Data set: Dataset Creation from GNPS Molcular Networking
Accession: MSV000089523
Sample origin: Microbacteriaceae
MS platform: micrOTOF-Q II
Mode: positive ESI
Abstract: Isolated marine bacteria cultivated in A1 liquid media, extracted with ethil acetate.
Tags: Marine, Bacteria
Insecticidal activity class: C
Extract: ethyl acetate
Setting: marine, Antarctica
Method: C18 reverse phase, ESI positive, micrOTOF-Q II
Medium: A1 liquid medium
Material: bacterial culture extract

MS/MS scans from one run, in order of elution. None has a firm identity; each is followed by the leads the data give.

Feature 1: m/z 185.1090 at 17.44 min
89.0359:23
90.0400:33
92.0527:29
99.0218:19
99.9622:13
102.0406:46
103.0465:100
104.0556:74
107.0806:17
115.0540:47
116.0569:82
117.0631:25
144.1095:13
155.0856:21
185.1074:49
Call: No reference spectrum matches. No confident formula. Fragments with one fitting formula: 155.0856 C12H11+, 115.0540 C9H7+.

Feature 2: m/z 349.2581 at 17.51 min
95.0776:5
107.0840:10
109.1158:6
117.0865:6
121.0546:6
123.0778:5
238.1521:6
259.2045:7 [C18H27O+ (loss of H10O5)]
273.1865:5
274.7497:5
276.1961:7
277.2160:55 [C18H29O2+ (loss of H8O4)]
278.2074:19
279.2374:14
289.2039:8
290.2043:13
292.0759:5
294.2212:13
295.2241:100 [C18H31O3+ (loss of 3 H2O)]
296.1349:5
296.2259:21
297.2167:7
299.1865:5
308.2377:8
313.2230:8
315.1968:6
332.1016:6
333.2902:5
Call: Ion formula probably C18H37O6+.

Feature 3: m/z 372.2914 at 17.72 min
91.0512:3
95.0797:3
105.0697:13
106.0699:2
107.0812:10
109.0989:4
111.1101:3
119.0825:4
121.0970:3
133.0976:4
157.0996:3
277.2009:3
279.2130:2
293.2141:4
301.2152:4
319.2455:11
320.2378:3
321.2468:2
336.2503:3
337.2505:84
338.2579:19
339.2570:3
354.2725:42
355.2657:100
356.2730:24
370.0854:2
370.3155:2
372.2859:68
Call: Ion formula probably C24H38NO2+. This scan alone may not settle the call.

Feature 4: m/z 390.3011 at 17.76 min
91.0502:4
95.0814:5
100.0759:2
105.0683:16
107.0851:7 [C8H11+]
109.0914:3
111.0754:2
117.0682:3
119.0833:7
121.1006:5 [C9H13+]
131.0836:5
133.0970:4
285.2212:4
313.2230:3
319.2421:13 [C24H31+ (loss of H9NO3)]
320.2455:5
337.2524:92 [C24H33O+ (loss of 2 H2O + NH3)]
338.2571:23
339.2620:5
353.2411:3
354.2779:53 [C24H36NO+ (loss of 2 H2O)]
355.2664:84
356.2699:23
357.2711:3
371.2614:3
372.2889:100 [C24H38NO2+ (loss of H2O)]
373.2933:30
374.2957:5
Call: Ion formula probably C24H40NO3+. Another ion of the same compound would help confirm this.

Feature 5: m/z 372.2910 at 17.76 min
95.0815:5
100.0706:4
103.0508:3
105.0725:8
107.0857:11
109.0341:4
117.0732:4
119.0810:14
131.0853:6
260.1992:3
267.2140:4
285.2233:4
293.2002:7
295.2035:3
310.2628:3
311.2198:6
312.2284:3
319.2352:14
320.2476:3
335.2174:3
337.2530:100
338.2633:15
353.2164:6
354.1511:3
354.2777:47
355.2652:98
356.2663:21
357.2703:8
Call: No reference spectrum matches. No confident formula. Losses from the precursor: H2O to 354.2777, H2O + NH3 to 337.2530. Fragments with one fitting formula: 131.0853 C10H11+, 119.0810 C4H11N2O2+, 107.0857 C8H11+.

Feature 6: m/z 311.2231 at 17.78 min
91.0502:5
93.0674:3
95.0460:7
97.0994:3
99.0762:3
105.0736:5
107.0836:6
109.1017:4
125.0934:5
257.1853:2
265.2146:3
275.2014:23
276.2066:5
283.1886:3
293.2096:100 [C18H29O3+ (loss of H2O)]
294.2151:25
311.2259:7
Call: Likely formula C18H30O4 ([M+H]+, ion C18H31O4+). This scan alone may not settle the call.

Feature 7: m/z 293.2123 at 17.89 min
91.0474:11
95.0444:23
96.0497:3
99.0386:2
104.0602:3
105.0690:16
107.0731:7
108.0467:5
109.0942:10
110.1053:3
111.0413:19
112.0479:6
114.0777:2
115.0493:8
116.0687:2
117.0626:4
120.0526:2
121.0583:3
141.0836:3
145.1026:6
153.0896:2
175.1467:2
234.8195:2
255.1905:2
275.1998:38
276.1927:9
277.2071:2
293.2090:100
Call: Ion formula probably C18H29O3+.

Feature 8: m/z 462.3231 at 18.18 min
91.0528:4 [C7H7+]
103.0579:4
105.0664:11
120.0769:15
277.2199:7
295.2291:16 [C21H29N+•]
311.2251:4
319.2365:9
337.2524:27 [C24H33O+]
338.2525:6
351.2236:3
355.2676:29
356.2572:3
396.2939:4
398.3082:11
408.3232:5
411.2953:5
414.2868:3
426.2963:59 [C27H40NO3+ (loss of 2 H2O)]
427.3023:22
428.3216:7
430.3023:9
442.3039:5
443.2289:4
444.3098:100 [C27H42NO4+ (loss of H2O)]
445.3121:28
446.3187:3
460.3063:7
Call: Ion formula probably C27H44NO5+. This scan alone may not settle the call.
